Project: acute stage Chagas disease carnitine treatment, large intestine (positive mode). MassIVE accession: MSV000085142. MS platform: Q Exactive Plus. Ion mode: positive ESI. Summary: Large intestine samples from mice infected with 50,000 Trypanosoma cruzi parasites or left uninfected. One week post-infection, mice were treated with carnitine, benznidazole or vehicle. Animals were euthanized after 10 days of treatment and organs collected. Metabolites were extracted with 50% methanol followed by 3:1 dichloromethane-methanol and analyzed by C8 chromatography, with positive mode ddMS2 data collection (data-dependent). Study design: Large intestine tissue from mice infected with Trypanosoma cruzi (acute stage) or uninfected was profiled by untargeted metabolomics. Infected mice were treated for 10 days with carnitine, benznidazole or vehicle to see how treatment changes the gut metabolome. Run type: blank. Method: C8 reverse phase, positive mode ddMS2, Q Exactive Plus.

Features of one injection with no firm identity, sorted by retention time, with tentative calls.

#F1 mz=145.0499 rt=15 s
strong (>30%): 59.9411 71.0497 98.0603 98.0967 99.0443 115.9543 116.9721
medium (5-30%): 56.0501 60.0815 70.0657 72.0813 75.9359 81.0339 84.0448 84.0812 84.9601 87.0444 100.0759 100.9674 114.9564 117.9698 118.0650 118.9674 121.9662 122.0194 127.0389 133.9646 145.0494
Mass differences fit H2O to 127.0389, CH2O2 to 99.0443, CH2O2 + H2O to 81.0339, C2H2O3 to 71.0497. Fragments with one fitting formula: 127.0389 C6H7O3+, 99.0443 C5H7O2+, 87.0444 C4H7O2+, 84.0448 C4H6NO+, 81.0339 C5H5O+, 71.0497 C4H7O+.

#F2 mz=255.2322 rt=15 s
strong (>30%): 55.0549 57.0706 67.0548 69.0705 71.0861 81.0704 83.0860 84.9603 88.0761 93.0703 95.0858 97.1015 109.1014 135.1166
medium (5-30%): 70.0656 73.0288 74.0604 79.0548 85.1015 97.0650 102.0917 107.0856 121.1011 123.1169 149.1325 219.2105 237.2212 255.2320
Mass differences fit H2O to 237.2212, 2 H2O to 219.2105. Fragments with one fitting formula: 123.1169 C9H15+, 109.1014 C8H13+, 97.1015 C7H13+, 97.0650 C6H9O+, 95.0858 C7H11+, 85.1015 C6H13+, 83.0860 C6H11+, 81.0704 C6H9+, 73.0288 C3H5O2+, 71.0861 C5H11+, 69.0705 C5H9+, 67.0548 C5H7+.

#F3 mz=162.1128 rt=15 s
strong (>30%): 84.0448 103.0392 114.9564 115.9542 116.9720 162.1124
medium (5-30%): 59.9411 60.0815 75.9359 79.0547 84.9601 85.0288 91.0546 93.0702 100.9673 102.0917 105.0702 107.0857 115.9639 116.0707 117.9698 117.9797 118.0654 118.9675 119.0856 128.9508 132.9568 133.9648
Best ion formula, uncertain: C7H16NO3+. This scan alone may not settle the call. Much of the strong signal is not assigned to this ion.
